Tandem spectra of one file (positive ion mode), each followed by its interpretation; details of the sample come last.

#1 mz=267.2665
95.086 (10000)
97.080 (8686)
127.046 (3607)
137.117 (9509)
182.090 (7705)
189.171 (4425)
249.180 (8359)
Tentative composition C18H35O+. A better scan would help confirm this. RT 491 s.

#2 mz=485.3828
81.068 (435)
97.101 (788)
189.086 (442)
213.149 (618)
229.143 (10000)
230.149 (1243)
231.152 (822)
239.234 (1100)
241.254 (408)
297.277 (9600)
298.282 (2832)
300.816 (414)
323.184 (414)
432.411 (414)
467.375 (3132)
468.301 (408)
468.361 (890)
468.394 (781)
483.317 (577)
Tentative composition C28H53O6+. Another ion of the same compound would help confirm this. RT 505 s.
Assigned peaks: m/z 97.101 C7H13+; m/z 213.149 C12H21O3+; m/z 229.143 C12H21O4+; m/z 241.254 C16H33O+; m/z 297.277 C19H37O2+; m/z 467.375 C28H51O5+ (loss of H2O)

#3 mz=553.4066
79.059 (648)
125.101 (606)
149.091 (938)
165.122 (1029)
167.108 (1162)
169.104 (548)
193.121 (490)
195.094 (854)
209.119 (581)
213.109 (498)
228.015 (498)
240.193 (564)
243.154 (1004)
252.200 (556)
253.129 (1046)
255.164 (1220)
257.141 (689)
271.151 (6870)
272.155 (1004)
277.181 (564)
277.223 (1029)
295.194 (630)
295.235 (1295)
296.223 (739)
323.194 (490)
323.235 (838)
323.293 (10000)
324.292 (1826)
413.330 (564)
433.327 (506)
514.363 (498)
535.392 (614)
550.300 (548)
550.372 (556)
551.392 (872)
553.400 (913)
By mass alone: 165.122 C6H17N2O3+, 149.091 C5H13N2O3+. RT 507 s.

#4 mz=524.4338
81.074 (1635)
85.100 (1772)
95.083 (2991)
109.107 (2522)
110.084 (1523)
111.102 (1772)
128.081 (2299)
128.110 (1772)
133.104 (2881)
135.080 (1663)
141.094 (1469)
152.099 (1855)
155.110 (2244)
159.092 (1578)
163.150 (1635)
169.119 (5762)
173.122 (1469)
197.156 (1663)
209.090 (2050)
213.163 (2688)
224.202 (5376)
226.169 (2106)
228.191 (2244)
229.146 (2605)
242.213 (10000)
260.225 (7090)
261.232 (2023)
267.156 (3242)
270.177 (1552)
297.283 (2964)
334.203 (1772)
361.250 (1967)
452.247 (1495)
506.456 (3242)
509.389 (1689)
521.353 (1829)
By mass alone: 163.150 C12H19+, 85.100 C6H13+. RT 526 s.

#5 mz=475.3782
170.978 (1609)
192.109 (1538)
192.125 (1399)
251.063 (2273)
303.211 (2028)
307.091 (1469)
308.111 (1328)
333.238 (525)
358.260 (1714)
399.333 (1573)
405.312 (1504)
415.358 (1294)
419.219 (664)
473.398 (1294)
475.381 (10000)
Tentative composition C28H52NaO4+. Another ion of the same compound would help confirm this. RT 542 s.

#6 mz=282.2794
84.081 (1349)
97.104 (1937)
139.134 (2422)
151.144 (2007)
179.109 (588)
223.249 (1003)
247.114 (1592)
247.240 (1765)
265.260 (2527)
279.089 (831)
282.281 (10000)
Tentative composition C18H36NO+. A better scan would help confirm this. RT 545 s.

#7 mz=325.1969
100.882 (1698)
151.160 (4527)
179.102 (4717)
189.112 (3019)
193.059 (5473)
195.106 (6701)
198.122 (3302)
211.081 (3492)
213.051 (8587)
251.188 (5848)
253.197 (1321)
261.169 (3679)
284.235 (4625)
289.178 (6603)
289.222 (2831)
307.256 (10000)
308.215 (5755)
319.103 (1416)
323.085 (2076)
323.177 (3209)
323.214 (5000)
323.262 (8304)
Mass differences fit HCl to 289.222, 2 H2O to 289.178. RT 554 s.

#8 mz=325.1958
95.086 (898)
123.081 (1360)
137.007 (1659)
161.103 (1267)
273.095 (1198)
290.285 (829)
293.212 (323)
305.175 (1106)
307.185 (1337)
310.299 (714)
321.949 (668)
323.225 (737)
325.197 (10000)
Mass differences fit H2O to 307.185. By mass alone: 95.086 C7H11+. RT 586 s.

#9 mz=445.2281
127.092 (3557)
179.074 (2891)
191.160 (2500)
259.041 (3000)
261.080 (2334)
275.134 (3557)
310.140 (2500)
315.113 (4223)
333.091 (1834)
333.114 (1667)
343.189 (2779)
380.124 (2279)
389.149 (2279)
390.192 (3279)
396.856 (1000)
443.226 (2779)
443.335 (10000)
Tentative composition C20H39NaO7P+. A better scan would help confirm this. Much of the strong signal is not assigned to this ion. RT 592 s.

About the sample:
Organism or sample type: Homo sapiens
Instrument: maXis
Run details: clinical group: deceased; treatment: decomposition of donor body outdoors; method: reverse phase C18, positive ESI, maXis II; extract: 80% methanol; material: skin swab
Project: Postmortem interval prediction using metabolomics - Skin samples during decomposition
